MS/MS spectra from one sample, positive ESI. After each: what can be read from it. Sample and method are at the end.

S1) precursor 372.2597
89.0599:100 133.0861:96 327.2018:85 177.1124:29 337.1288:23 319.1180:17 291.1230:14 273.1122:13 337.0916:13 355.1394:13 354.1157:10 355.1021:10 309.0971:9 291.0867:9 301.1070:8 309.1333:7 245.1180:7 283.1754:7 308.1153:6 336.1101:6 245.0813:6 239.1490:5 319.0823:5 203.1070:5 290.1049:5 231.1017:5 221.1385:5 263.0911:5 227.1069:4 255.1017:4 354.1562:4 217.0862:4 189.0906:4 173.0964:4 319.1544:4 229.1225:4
Losses from the precursor: C2H7N to 327.2018. Small ions: 133.0861 C6H13O3+, 89.0599 C4H9O2+. Possible markers: 133.0861 (polyethylene glycol unit), 89.0599 (polyethylene glycol unit). Elutes at 3.3 min.

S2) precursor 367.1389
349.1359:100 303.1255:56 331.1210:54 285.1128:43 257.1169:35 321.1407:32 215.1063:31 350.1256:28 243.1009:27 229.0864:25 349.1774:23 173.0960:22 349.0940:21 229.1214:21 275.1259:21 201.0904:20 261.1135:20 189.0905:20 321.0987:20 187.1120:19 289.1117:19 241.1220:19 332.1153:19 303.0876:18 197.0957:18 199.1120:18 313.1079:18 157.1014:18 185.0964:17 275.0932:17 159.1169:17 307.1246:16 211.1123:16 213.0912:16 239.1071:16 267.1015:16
Losses from the precursor: 3 H2O to 313.1079. Small ions: 159.1169 C12H15+, 157.1014 C12H13+. Elutes at 3.3 min.

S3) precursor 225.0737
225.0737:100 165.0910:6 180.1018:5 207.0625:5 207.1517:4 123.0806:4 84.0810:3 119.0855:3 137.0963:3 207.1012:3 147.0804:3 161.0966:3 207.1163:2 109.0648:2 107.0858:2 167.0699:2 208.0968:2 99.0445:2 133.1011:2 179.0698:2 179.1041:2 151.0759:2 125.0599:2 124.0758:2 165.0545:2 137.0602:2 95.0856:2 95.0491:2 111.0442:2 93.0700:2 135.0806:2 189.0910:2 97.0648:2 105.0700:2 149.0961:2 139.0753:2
Losses from the precursor: H2O to 207.0625. Small ions: 139.0753 C8H11O2+, 125.0599 C7H9O2+, 111.0442 C6H7O2+, 109.0648 C7H9O+, 99.0445 C5H7O2+, 97.0648 C6H9O+, 95.0856 C7H11+, 95.0491 C6H7O+, 93.0700 C7H9+. Elutes at 3.3 min.

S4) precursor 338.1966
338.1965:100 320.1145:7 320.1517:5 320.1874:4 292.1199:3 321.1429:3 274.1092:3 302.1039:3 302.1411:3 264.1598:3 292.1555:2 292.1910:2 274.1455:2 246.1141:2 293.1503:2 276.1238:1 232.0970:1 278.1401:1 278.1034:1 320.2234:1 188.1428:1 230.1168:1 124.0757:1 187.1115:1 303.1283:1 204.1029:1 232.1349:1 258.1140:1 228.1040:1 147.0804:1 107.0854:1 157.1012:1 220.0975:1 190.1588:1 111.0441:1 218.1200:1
Tentative composition C18H28NO5+. Another ion of the same compound would help confirm this. Elutes at 3.3 min.

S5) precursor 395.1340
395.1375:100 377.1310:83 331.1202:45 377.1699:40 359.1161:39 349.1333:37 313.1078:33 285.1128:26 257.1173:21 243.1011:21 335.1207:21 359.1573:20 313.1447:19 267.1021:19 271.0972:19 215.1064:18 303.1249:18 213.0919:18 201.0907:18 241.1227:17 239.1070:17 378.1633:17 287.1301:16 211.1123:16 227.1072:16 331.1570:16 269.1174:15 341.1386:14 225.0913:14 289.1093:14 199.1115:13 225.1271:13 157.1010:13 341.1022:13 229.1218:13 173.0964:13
Losses from the precursor: HCl to 359.1573, 3 H2O to 341.1022. Small ions: 157.1010 C12H13+. Elutes at 3.4 min.

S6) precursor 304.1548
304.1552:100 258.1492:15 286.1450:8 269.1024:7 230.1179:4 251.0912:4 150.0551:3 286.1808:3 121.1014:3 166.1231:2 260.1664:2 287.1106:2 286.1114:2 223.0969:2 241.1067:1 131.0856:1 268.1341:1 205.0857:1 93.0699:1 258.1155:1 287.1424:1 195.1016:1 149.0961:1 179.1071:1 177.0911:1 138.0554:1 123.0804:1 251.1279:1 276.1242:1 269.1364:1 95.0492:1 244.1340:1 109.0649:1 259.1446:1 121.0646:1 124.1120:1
Ion C17H22NO4+, likely [M+H]+ of C17H21NO4; structure open. Elutes at 3.4 min.
Assigned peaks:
93.0699 C7H9+
95.0492 C6H7O+
109.0649 C7H9O+
121.0646 C8H9O+
124.1120 C8H14N+
131.0856 C10H11+
138.0554 C7H8NO2+
149.0961 C10H13O+
150.0551 C8H8NO2+
166.1231 C10H16NO+
177.0911 C11H13O2+
179.1071 C11H15O2+
195.1016 C11H15O3+
205.0857 C12H13O3+
223.0969 C12H15O4+
230.1179 C14H16NO2+
244.1340 C15H18NO2+
251.1279 C14H19O4+
258.1492 C16H20NO2+
268.1341 C17H18NO2+
304.1552 C17H22NO4+ (precursor)

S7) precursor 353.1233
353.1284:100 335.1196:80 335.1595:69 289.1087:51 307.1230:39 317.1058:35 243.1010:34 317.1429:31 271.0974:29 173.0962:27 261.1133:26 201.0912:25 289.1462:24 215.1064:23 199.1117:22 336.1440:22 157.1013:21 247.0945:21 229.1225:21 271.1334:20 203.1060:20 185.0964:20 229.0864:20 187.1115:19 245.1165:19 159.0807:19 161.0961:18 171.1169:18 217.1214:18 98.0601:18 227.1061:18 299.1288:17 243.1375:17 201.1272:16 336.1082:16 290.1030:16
Tentative composition C17H21O8+. Elutes at 3.4 min.

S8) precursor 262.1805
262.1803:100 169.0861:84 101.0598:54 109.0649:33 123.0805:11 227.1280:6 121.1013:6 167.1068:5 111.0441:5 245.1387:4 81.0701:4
Tentative composition C16H24NO2+. Elutes at 3.4 min.
Assigned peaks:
81.0701 C6H9+
101.0598 C5H9O2+
109.0649 C7H9O+
111.0441 C6H7O2+
167.1068 C10H15O2+
262.1803 C16H24NO2+ (precursor)

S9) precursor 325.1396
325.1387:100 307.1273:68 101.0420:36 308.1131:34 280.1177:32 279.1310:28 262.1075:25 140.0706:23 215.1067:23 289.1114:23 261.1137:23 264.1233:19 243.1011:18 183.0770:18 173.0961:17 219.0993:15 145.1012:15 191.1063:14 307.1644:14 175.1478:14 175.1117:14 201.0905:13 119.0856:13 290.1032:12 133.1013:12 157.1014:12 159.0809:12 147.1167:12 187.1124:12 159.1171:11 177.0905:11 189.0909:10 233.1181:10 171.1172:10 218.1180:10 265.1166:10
Composition C15H21N2O6+; not identified further. Elutes at 3.4 min.
Assigned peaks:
119.0856 C9H11+
133.1013 C10H13+
140.0706 C7H10NO2+
145.1012 C11H13+
147.1167 C11H15+
157.1014 C12H13+
159.0809 C11H11O+
159.1171 C12H15+
171.1172 C13H15+
173.0961 C12H13O+
175.1117 C12H15O+
175.1478 C13H19+
177.0905 C11H13O2+
183.0770 C8H11N2O3+
187.1124 C13H15O+
189.0909 C12H13O2+
191.1063 C12H15O2+
201.0905 C13H13O2+
215.1067 C14H15O2+
218.1180 C13H16NO2+
233.1181 C14H17O3+
262.1075 C14H16NO4+
264.1233 C14H18NO4+
280.1177 C14H18NO5+
290.1032 C15H16NO5+
308.1131 C15H18NO6+
325.1387 C15H21N2O6+ (precursor)

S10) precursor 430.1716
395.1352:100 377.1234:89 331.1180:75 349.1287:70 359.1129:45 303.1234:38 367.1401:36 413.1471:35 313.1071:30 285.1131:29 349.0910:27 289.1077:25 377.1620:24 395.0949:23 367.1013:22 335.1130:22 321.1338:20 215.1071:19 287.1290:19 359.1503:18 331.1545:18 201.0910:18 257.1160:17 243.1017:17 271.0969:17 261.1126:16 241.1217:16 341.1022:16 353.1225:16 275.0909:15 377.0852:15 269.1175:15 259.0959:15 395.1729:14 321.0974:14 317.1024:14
Ion C19H28NO10+, likely [M+NH4]+ of C19H24O10; structure open. Elutes at 3.5 min.
Assigned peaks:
201.0910 C13H13O2+
215.1071 C14H15O2+
241.1217 C16H17O2+
261.1126 C15H17O4+
269.1175 C17H17O3+
271.0969 C16H15O4+
285.1131 C17H17O4+
289.1077 C16H17O5+
303.1234 C17H19O5+
313.1071 C18H17O5+
317.1024 C17H17O6+
321.0974 C16H17O7+
321.1338 C17H21O6+
331.1180 C18H19O6+
335.1130 C17H19O7+
341.1022 C19H17O6+
349.0910 C17H17O8+
349.1287 C18H21O7+
353.1225 C17H21O8+
359.1129 C19H19O7+
377.1234 C19H21O8+

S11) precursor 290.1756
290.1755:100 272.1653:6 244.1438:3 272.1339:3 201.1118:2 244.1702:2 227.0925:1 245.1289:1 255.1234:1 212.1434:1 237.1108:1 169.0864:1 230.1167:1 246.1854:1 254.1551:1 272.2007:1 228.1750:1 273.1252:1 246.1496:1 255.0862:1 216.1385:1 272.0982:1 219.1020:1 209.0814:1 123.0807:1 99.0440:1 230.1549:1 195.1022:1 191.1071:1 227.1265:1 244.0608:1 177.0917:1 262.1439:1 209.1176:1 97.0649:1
Tentative composition C17H24NO3+. Elutes at 3.5 min.

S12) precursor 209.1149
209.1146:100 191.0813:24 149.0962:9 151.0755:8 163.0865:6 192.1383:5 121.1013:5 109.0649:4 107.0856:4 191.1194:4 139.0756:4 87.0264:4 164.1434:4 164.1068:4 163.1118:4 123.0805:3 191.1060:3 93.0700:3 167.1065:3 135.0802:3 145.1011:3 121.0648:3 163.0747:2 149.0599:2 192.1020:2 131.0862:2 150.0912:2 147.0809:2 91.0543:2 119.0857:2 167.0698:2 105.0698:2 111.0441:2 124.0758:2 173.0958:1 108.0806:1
Tentative composition C10H18NaO3+. This spectrum alone may not be enough to confirm it. Elutes at 3.6 min.

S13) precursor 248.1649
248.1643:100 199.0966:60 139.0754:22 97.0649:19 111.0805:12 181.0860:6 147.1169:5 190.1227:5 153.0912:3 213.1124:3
Tentative composition C15H22NO2+. Elutes at 3.6 min.

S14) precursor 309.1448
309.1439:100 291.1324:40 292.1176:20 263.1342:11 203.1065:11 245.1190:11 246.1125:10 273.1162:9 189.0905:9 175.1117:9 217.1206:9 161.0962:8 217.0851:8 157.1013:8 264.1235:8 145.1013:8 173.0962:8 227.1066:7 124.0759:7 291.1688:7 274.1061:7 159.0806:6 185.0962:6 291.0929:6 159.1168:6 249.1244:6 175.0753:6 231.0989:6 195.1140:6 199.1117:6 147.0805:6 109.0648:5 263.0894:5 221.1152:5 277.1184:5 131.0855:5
Composition C15H21N2O5+; not identified further. Elutes at 3.6 min.
Assigned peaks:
109.0648 C7H9O+
124.0759 C7H10NO+
131.0855 C10H11+
145.1013 C11H13+
147.0805 C10H11O+
157.1013 C12H13+
159.0806 C11H11O+
159.1168 C12H15+
161.0962 C11H13O+
173.0962 C12H13O+
175.0753 C11H11O2+
175.1117 C12H15O+
185.0962 C13H13O+
189.0905 C12H13O2+
199.1117 C14H15O+
203.1065 C13H15O2+
217.0851 C13H13O3+
246.1125 C14H16NO3+
264.1235 C14H18NO4+
277.1184 C14H17N2O4+
292.1176 C15H18NO5+
309.1439 C15H21N2O5+ (precursor)

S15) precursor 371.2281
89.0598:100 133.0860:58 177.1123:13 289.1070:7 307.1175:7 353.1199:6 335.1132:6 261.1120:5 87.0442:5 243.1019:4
[M+H]+ of C16H34O9; best candidate, uncertain: Octaethylene glycol, OCCOCCOCCOCCOCCOCCOCCOCCO. Elutes at 3.6 min.
Assigned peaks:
87.0442 C4H7O2+
89.0598 C4H9O2+
133.0860 C6H13O3+
177.1123 C8H17O4+
Possible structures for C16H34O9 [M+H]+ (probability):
Octaethylene glycol, OCCOCCOCCOCCOCCOCCOCCOCCO 0.64
none of these 0.36

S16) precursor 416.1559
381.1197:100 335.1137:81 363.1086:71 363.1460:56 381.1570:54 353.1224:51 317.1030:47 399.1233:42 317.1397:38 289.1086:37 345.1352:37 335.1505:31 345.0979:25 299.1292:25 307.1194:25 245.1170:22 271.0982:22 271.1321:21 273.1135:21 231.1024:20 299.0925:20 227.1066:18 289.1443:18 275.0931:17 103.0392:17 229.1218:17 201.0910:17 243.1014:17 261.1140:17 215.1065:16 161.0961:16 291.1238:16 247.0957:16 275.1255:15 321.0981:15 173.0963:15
Ion C18H26NO10+, likely [M+NH4]+ of C18H22O10; structure open. Elutes at 3.7 min.

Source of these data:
Source given for the study: environmental samples
MS platform: Q Exactive
Preparation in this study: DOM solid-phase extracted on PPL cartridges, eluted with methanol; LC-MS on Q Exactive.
Run details: material: seawater dissolved organic matter (PPL extract); setting: water depth 900 m; extract: PPL solid-phase extraction, methanol
Study: DOM - Patagonia Fjord
Tags: DOM, non-targted metabolomics, Sea water, Patagonia
Repository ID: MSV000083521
